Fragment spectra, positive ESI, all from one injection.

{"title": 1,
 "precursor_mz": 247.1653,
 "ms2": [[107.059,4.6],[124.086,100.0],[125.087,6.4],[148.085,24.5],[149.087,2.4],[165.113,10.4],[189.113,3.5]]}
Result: Ion formula probably C12H19N6+. Estimated probability 0.74. Eluted at 790 s.
Peak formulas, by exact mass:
- 124.086 C6H10N3+ (loss of C6H9N3)
- 165.113 C8H13N4+ (loss of C4H6N2)

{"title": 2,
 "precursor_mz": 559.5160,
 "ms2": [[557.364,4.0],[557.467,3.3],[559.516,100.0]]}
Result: Likely inorganic or metal-containing ion. This scan alone may not settle the call. Estimated probability 0.72. Eluted at 751 s.

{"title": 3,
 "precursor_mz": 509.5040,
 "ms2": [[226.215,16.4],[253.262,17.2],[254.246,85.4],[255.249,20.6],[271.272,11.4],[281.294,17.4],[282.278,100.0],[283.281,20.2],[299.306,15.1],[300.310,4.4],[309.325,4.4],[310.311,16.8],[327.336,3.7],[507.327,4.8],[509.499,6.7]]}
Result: [M+H]+ of C32H64N2O2; a weak lead is N-[2-(tetradecanoylamino)ethyl]hexadecanamide, CCCCCCCCCCCCCCCC(=O)NCCNC(=O)CCCCCCCCCCCCC or something close to it. Estimated probability 0.50. Eluted at 670 s.
Chance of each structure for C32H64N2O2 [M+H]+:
- N-[2-(tetradecanoylamino)ethyl]hexadecanamide, CCCCCCCCCCCCCCCC(=O)NCCNC(=O)CCCCCCCCCCCCC 50%
- not listed 50%
Peak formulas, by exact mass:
- 226.215 C14H28NO+
- 253.262 C16H33N2+
- 271.272 C16H35N2O+
- 281.294 C18H37N2+
- 282.278 C18H36NO+
- 299.306 C18H39N2O+
- 309.325 C20H41N2+
- 310.311 C20H40NO+ (loss of C12H25NO)
- 509.499 C32H65N2O2+ precursor

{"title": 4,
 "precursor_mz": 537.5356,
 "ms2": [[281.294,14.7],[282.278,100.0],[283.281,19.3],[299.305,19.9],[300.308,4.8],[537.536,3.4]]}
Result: [M+H]+ of C34H68N2O2; a weak lead is N-[2-(hexadecanoylamino)ethyl]hexadecanamide, CCCCCCCCCCCCCCCC(=O)NCCNC(=O)CCCCCCCCCCCCCCC or something close to it. Estimated probability 0.68. Eluted at 719 s.
Chance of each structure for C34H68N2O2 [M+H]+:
- N-[2-(hexadecanoylamino)ethyl]hexadecanamide, CCCCCCCCCCCCCCCC(=O)NCCNC(=O)CCCCCCCCCCCCCCC 68%
- not listed 32%
Peak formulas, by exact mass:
- 281.294 C18H37N2+
- 282.278 C18H36NO+
- 299.305 C18H39N2O+
- 537.536 C34H69N2O2+ precursor

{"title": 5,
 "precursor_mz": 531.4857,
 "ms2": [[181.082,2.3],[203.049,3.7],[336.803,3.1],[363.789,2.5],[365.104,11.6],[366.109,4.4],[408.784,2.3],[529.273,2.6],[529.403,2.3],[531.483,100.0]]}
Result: Composition C32H64N2NaO2+; not identified further. Another ion of the same compound would help confirm this. Eluted at 671 s.

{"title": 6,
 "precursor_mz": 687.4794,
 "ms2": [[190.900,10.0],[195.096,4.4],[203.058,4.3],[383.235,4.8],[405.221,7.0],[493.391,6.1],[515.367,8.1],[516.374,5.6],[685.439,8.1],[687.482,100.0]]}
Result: Ion formula probably C39H68NaO8+. This scan alone may not settle the call. Eluted at 625 s.

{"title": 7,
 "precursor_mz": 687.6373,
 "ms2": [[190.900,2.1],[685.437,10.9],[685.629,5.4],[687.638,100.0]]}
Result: Composition C42H84N2NaO3+; not identified further. Another ion of the same compound would help confirm this. Eluted at 680 s.

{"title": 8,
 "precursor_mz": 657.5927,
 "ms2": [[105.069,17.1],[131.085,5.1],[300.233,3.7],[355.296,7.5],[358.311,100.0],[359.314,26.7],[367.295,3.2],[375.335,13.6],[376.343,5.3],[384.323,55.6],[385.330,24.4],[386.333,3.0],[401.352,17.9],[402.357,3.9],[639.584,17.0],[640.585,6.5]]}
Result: Ion formula probably C42H77N2O3+. Estimated probability 0.61. Eluted at 632 s.
Peak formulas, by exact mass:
- 105.069 C8H9+
- 131.085 C10H11+
- 355.296 C20H39N2O3+
- 358.311 C24H40NO+
- 375.335 C24H43N2O+
- 401.352 C26H45N2O+
- 639.584 C42H75N2O2+ (loss of H2O)

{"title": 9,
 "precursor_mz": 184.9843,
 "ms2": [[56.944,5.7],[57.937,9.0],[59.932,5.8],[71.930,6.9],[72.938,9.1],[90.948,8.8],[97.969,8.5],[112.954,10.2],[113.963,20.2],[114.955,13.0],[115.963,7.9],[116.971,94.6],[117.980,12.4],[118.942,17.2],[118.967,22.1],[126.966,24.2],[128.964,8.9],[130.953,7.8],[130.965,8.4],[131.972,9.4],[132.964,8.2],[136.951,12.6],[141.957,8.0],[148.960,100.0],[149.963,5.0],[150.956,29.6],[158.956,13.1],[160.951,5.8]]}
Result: Likely inorganic or metal-containing ion. Estimated probability 0.80. Eluted at 795 s.

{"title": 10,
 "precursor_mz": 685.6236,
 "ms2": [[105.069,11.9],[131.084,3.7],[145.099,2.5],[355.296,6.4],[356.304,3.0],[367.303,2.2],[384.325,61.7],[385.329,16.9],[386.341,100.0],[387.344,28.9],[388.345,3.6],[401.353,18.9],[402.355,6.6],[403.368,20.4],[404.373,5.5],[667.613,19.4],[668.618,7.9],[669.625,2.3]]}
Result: Ion formula probably C44H81N2O3+. Estimated probability 0.59. Eluted at 665 s.
Chance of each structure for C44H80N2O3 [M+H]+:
- CCCCCCCCCCCCCCCCCC(=O)NCc1cccc(CNC(=O)CCCCCCCCCCC(O)CCCCCC)c1 26%
- not listed 74%
Peak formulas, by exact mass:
- 105.069 C8H9+
- 355.296 C20H39N2O3+
- 384.325 C26H42NO+
- 386.341 C26H44NO+
- 401.353 C26H45N2O+
- 403.368 C26H47N2O+
- 667.613 C44H79N2O2+ (loss of H2O)

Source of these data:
Source given for the study: food metagenome
Instrument: maXis
Sample: method: C18 reverse phase, positive ESI, maXis Impact HD; material: food; extract: ethanol-water
Study: GFOP - Food - Plate1-26;28
Accession: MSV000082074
